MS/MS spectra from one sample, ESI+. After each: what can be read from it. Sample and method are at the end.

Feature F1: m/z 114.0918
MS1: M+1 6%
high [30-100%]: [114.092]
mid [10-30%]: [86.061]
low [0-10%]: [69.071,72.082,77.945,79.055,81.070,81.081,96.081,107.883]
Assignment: Neutral losses: H2O to 96.081, C2H4 to 86.061, H2O + NH3 to 79.055, C2H2O to 72.082. Peaks explained: 96.081 C6H10N+, 86.061 C4H8NO+, 79.055 C6H7+, 72.082 C4H10N+. C6H12NO+; most likely C6H11NO as [M+H]+. No structure assigned. Estimated probability 0.81. tR 302 s.

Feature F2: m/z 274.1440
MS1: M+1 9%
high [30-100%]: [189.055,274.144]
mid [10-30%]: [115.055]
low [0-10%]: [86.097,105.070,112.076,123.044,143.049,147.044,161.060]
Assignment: Fragments: 189.055 C11H9O3+, 123.044 C7H7O2+, 115.055 C9H7+. [M+H]+ of C16H19NO3; best candidate, uncertain: O=C(C=CC=Cc1ccc(O)c(O)c1)N1CCCCC1. Estimated probability 0.62. tR 201 s.
Candidates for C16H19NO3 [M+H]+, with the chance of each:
O=C(C=CC=Cc1ccc(O)c(O)c1)N1CCCCC1: 62%
O=C(C=CC=Cc1cccc(O)c1O)N1CCCCC1 (in silico): 3%
none of these: 35%

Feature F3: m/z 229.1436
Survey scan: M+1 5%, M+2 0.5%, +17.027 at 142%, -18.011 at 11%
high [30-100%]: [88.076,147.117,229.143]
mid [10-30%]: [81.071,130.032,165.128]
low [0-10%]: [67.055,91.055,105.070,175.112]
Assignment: Neutral losses: 3 H2O to 175.112, CH2O2 + H2O to 165.128. Small ions: 165.128 C11H17O+, 81.071 C6H9+, 67.055 C5H7+. tR 191 s.

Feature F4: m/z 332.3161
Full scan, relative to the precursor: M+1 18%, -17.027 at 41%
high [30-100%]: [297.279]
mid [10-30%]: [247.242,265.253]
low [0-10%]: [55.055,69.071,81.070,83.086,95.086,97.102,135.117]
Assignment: Neutral losses: H2O + NH3 to 297.279. Tentatively methyl 11-hydroxyoctadecanoate, CCCCCCCC(O)CCCCCCCCCC(=O)OC or a related isomer (C19H38O3, [M+NH4]+). Estimated probability 0.51. tR 166 s.
Candidates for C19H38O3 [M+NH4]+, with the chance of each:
Methyl 12-hydroxyoctadecanoate, CCCCCCC(O)CCCCCCCCCCC(=O)OC: 14%
methyl 10-hydroxyoctadecanoate, CCCCCCCCC(O)CCCCCCCCC(=O)OC: 10%
methyl (9R)-9-hydroxyoctadecanoate, CCCCCCCCCC(O)CCCCCCCC(=O)OC: 8%
methyl 11-hydroxyoctadecanoate, CCCCCCCC(O)CCCCCCCCCC(=O)OC: 7%
methyl 13-hydroxyoctadecanoate, CCCCCC(O)CCCCCCCCCCCC(=O)OC: 3%
none of these: 58%

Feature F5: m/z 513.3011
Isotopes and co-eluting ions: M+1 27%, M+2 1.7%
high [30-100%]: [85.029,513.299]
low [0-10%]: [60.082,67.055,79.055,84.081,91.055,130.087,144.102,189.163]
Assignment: Small ions: 130.087 C6H12NO2+, 91.055 C7H7+, 85.029 C4H5O2+. tR 217 s.

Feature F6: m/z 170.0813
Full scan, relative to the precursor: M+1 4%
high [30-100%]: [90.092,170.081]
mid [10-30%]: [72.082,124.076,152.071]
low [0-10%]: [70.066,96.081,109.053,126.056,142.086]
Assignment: Neutral losses: H2O to 152.071, CO to 142.086, CH2O2 to 124.076, C2H2O3 to 96.081. Ion formula C8H12NO3+; adduct and structure open. Estimated probability 0.98. tR 350 s.

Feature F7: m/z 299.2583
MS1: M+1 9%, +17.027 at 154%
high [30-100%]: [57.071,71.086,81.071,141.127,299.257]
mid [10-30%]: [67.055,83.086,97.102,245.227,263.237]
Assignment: Neutral losses: 2 H2O to 263.237, 3 H2O to 245.227. Peaks explained: 141.127 C9H17O+, 57.071 C4H9+. C18H35O3+; most likely C18H34O3 as [M+H]+. No structure assigned. Estimated probability 0.82. tR 166 s.
Candidates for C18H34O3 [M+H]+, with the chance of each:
9-Oxooctadecanoic acid, CCCCCCCCCC(=O)CCCCCCCC(=O)O: 46%
10-Oxooctadecanoic acid, CCCCCCCCC(=O)CCCCCCCCC(=O)O: 5%
FA 18:1+1O, CCCCCCCCC1OC1CCCCCCCC(=O)O: 4%
none of these: 45%

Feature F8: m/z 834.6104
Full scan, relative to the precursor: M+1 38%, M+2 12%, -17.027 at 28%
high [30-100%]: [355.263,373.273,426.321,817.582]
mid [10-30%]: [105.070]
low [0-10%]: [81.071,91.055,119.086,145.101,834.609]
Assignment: Neutral losses: NH3 to 817.582. [2M+NH4]+ of C24H40O5; best candidate, uncertain: cholic acid, CC(CCC(=O)O)C1CCC2C3C(O)CC4CC(O)CCC4(C)C3CC(O)C12C. Class: Steroids and steroid derivatives. Another ion of the same compound would help confirm this. Estimated probability 0.53. tR 215 s.

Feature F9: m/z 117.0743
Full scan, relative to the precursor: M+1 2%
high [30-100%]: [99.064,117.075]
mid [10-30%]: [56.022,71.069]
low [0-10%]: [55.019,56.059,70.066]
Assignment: Neutral losses: H2O to 99.064, CH2O2 to 71.069. tR 346 s.

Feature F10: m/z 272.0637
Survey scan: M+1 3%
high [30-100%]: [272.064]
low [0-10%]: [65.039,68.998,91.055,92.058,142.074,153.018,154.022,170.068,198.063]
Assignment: Neutral losses: C2H2O3 to 198.063. Small ions: 91.055 C7H7+. tR 224 s.

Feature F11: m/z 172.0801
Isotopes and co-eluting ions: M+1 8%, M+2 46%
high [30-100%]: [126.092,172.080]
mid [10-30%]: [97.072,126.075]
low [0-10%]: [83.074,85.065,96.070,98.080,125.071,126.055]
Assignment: Neutral losses: CH2O2 to 126.075, C2H2O3 to 98.080. Ion formula C7H11N2O3+; adduct and structure open. The selected precursor is its M+1 isotope peak. tR 389 s.

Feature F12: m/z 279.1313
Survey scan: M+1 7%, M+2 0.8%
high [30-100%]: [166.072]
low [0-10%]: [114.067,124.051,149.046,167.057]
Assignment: C12H20N2NaO4+; most likely C12H20N2O4 as [M+Na]+. No structure assigned. Another ion of the same compound would help confirm this. Estimated probability 0.76. tR 400 s.

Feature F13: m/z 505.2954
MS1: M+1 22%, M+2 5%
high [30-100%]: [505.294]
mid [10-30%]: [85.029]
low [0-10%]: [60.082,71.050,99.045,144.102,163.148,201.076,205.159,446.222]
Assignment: Small ions: 85.029 C4H5O2+, 71.050 C4H7O+, 60.082 C3H10N+. Ranked ion formulas (unconfirmed): C26H42N4O4P+ 0.20. tR 388 s.

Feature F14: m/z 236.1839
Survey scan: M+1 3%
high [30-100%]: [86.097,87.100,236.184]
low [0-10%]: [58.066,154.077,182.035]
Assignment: C14H23N2O+; most likely C14H22N2O as [M+H]+. No structure assigned. The selected precursor is its M+1 isotope peak. Estimated probability 0.92. tR 91 s.

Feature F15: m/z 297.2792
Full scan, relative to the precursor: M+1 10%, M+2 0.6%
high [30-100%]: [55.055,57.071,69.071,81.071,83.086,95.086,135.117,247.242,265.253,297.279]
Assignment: Neutral losses: CH4O to 265.253. Peaks explained: 265.253 C18H33O+, 247.242 C18H31+. Ion formula C19H37O2+; adduct and structure open. Estimated probability 0.97. tR 161 s.

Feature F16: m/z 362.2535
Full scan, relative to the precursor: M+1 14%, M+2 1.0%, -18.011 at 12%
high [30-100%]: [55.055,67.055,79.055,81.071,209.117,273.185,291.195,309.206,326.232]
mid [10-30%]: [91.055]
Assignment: Fragments: 309.206 C18H29O4+, 291.195 C18H27O3+. Ion formula probably C18H36NO6+. Estimated probability 0.50. tR 208 s.
Candidates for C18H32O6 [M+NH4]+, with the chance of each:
delta14-10-PhytoF, CCC(O)C=CC1OC(C(O)CCCCCCCC(=O)O)CC1O: 21%
delta14-9-PhytoF, CCC(O)C=CC(O)C1CC(O)C(CCCCCCCC(=O)O)O1: 7%
FA 18:2+4O, CCC(O)C1CC(O)C(C=CC(O)CCCCCCCC(=O)O)O1: 4%
none of these: 68%

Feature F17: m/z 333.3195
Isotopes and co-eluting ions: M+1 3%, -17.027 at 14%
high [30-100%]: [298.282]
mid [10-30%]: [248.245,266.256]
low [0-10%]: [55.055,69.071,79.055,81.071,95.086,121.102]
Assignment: Neutral losses: H2O + NH3 to 298.282. Ion formula C19H42NO3+; adduct and structure open. The selected precursor is its M+1 isotope peak. tR 168 s.

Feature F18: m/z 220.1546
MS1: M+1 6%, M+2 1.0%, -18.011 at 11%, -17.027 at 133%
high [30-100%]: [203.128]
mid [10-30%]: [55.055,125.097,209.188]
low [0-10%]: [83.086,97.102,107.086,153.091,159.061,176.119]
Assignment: Neutral losses: NH3 to 203.128. Ranked ion formulas (unconfirmed): C10H22NO4+ 0.94. If C10H22NO4+: fragment formulas: 203.128 C10H19O4+, 153.091 C9H13O2+, 125.097 C8H13O+, 107.086 C8H11+, 83.086 C6H11+, 55.055 C4H7+. tR 195 s.

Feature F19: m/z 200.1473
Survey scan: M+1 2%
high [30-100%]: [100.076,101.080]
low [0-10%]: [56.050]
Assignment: Ion formula C10H19N2O2+; adduct and structure open. The selected precursor is its M+1 isotope peak. Estimated probability 0.97. tR 247 s.

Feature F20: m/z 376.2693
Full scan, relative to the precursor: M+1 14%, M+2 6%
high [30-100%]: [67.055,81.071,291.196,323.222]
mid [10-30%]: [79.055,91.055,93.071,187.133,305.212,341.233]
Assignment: Neutral losses: H2O + NH3 to 341.233. Ranked ion formulas (unconfirmed): C19H38NO6+ 0.77. If C19H38NO6+: main product ions: 323.222 C19H31O4+, 291.196 C18H27O3+, 81.071 C6H9+, 67.055 C5H7+. tR 185 s.

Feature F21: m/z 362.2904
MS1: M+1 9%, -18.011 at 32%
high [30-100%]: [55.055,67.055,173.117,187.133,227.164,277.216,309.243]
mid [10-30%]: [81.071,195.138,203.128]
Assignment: Assigned ions: 309.243 C19H33O3+, 187.133 C10H19O3+, 173.117 C9H17O3+, 67.055 C5H7+. C19H40NO5+; most likely C19H36O5 as [M+NH4]+. No structure assigned. Class: Fatty Acyls. Estimated probability 0.97. tR 177 s.

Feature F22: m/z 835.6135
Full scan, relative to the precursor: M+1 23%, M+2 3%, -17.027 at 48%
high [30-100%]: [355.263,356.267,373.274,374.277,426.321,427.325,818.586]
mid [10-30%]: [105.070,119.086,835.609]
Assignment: Neutral losses: NH3 to 818.586. Small ions: 119.086 C9H11+, 105.070 C8H9+. tR 217 s.

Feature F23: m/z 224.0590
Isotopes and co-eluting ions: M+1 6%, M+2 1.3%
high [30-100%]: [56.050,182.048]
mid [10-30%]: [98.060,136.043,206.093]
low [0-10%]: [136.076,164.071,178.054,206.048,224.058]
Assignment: Neutral losses: C2H2O to 182.048. Assigned ions: 182.048 C5H12NO4S+, 136.043 C4H10NO2S+, 56.050 C3H6N+. [M+H]+ of C7H13NO5S; best candidate, uncertain: N-acetyl-methionine sulfone, CC(=O)NC(CCS(C)(=O)=O)C(=O)O. Class: Carboxylic acids and derivatives. Estimated probability 0.69. tR 330 s.
Candidates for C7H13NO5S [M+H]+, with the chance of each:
N-acetyl-methionine sulfone, CC(=O)NC(CCS(C)(=O)=O)C(=O)O: 69%
none of these: 31%

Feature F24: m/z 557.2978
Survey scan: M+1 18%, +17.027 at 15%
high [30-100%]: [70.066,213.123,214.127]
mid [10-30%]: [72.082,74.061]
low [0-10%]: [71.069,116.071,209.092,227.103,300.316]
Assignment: Ion formula probably C29H41N4O7+. The call may need more than this one scan. Estimated probability 0.76. tR 245 s.

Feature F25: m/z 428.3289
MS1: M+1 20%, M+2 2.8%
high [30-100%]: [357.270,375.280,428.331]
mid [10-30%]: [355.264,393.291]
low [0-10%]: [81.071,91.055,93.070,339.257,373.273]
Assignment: Neutral losses: H2O + NH3 to 393.291. Ion formula C24H44NO5+; adduct and structure open. The selected precursor is its M+2 isotope peak. tR 217 s.

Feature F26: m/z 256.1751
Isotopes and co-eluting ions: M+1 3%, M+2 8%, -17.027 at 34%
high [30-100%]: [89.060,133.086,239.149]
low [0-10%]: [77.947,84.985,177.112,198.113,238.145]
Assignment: Neutral losses: NH3 to 239.149. Main product ions: 239.149 C10H23O6+, 177.112 C8H17O4+, 133.086 C6H13O3+, 89.060 C4H9O2+. Likely pentaethylene glycol, OCCOCCOCCOCCOCCO (C10H22O6, [M+NH4]+). Estimated probability 0.89. tR 215 s.
Candidates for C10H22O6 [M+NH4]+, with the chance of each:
pentaethylene glycol, OCCOCCOCCOCCOCCO: 89%
none of these: 11%

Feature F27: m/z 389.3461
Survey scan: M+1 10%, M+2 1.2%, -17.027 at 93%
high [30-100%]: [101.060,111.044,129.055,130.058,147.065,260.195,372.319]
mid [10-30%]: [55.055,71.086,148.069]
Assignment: Neutral losses: NH3 to 372.319. Likely Di(2-ethylhexyl) adipate, CCCCC(CC)COC(=O)CCCCC(=O)OCC(CC)CCCC (C22H42O4, [M+NH4]+). The selected precursor is its M+1 isotope peak. Estimated probability 0.72. tR 170 s.

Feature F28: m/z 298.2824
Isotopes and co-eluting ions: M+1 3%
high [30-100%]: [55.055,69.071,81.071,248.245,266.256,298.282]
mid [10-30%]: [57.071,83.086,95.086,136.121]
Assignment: Neutral losses: CH4O to 266.256. Ion formula C19H37O2+; adduct and structure open. The selected precursor is its M+1 isotope peak. Estimated probability 0.95. tR 168 s.

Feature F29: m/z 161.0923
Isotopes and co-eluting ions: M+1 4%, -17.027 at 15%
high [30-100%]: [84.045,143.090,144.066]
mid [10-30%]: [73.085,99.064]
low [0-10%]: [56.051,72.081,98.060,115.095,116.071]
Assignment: Neutral losses: NH3 to 144.066. Peaks explained: 144.066 C6H10NO3+, 84.045 C4H6NO+. [M+H]+ of C6H12N2O3; best candidate, uncertain: Methyl 2,5-diamino-5-oxopentanoate, COC(=O)C(N)CCC(N)=O. Class: Carboxylic acids and derivatives. Estimated probability 0.60. tR 291 s.
Candidates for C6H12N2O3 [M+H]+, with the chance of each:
Methyl 2,5-diamino-5-oxopentanoate, COC(=O)C(N)CCC(N)=O: 60%
none of these: 40%

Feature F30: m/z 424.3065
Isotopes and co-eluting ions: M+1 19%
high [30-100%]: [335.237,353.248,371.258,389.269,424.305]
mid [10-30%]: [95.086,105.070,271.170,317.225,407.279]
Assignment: Neutral losses: H2O + NH3 to 389.269. Fragments: 407.279 C24H39O5+, 389.269 C24H37O4+, 371.258 C24H35O3+, 353.248 C24H33O2+, 335.237 C24H31O+, 105.070 C8H9+. [M+NH4]+ of C24H38O5; best candidate, uncertain: 3-alpha-7-beta-12-keto, CC(CCC(=O)O)C1CCC2C3C(O)CC4CC(O)CCC4(C)C3CC(=O)C12C. Estimated probability 0.51. tR 208 s.
Candidates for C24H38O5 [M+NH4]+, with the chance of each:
3-alpha-7-beta-12-keto, CC(CCC(=O)O)C1CCC2C3C(O)CC4CC(O)CCC4(C)C3CC(=O)C12C: 51%
CC(CCC(=O)O)C1CCC2C3CC(O)C4CC(O)CCC4(C)C3CC(=O)C12C: 4%
none of these: 45%

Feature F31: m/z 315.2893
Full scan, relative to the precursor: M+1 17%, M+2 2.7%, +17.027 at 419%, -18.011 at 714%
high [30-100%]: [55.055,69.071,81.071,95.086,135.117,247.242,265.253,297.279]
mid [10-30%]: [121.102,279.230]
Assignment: Neutral losses: H2O to 297.279. Fragment formulas: 297.279 C19H37O2+, 265.253 C18H33O+. Tentatively Octadecanoic acid, 7-hydroxy-, methyl ester, CCCCCCCCCCCC(O)CCCCCC(=O)OC or a related isomer (C19H38O3, [M+H]+). Estimated probability 0.52. tR 193 s.
Candidates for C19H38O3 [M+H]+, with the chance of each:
methyl 11-hydroxyoctadecanoate, CCCCCCCC(O)CCCCCCCCCC(=O)OC: 9%
methyl 13-hydroxyoctadecanoate, CCCCCC(O)CCCCCCCCCCCC(=O)OC: 6%
methyl 6-hydroxyoctadecanoate, CCCCCCCCCCCCC(O)CCCCC(=O)OC: 5%
Octadecanoic acid, 7-hydroxy-, methyl ester, CCCCCCCCCCCC(O)CCCCCC(=O)OC: 5%
methyl (9R)-9-hydroxyoctadecanoate, CCCCCCCCCC(O)CCCCCCCC(=O)OC: 4%
none of these: 71%

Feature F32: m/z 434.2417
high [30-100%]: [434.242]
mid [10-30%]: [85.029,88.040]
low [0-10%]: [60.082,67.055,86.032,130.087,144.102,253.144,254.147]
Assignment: Small ions: 88.040 C3H6NO2+, 85.029 C4H5O2+, 60.082 C3H10N+. Ranked ion formulas (unconfirmed): C19H37N3O6P+ 0.14. tR 396 s.

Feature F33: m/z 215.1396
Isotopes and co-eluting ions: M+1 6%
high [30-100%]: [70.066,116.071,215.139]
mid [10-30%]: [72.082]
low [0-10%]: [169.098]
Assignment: Fragment formulas: 169.098 C8H13N2O2+, 116.071 C5H10NO2+, 72.082 C4H10N+, 70.066 C4H8N+. C10H19N2O3+; most likely C10H18N2O3 as [M+H]+. No structure assigned. Estimated probability 0.98. tR 382 s.
Candidates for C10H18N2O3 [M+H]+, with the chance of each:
H-Pro-Val-OH, CC(C)C(NC(=O)C1CCCN1)C(=O)O: 11%
none of these: 89%

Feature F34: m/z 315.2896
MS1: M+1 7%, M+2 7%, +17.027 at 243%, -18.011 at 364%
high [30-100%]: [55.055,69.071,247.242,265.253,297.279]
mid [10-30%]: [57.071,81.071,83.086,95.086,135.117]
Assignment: Neutral losses: H2O to 297.279. Fragments: 297.279 C19H37O2+, 265.253 C18H33O+, 247.242 C18H31+, 69.071 C5H9+. Tentatively Octadecanoic acid, 7-hydroxy-, methyl ester, CCCCCCCCCCCC(O)CCCCCC(=O)OC or a related isomer (C19H38O3, [M+H]+). Estimated probability 0.52. tR 166 s.
Candidates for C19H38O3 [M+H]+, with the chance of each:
methyl 11-hydroxyoctadecanoate, CCCCCCCC(O)CCCCCCCCCC(=O)OC: 9%
methyl 13-hydroxyoctadecanoate, CCCCCC(O)CCCCCCCCCCCC(=O)OC: 6%
methyl 6-hydroxyoctadecanoate, CCCCCCCCCCCCC(O)CCCCC(=O)OC: 5%
Octadecanoic acid, 7-hydroxy-, methyl ester, CCCCCCCCCCCC(O)CCCCCC(=O)OC: 5%
methyl (9R)-9-hydroxyoctadecanoate, CCCCCCCCCC(O)CCCCCCCC(=O)OC: 4%
none of these: 71%

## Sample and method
Sample origin: Homo sapiens
MS platform: Thermo Q Exactive HF hybrid Orbitrap
This injection: clinical group: not peanut allergic (tolerant); time: infancy; material: feces; allergic infant: Tolerant infant; chromatography: HILIC; SeQuant ZIC-pHILIC (150 x 2.1 mm,5um)
Study: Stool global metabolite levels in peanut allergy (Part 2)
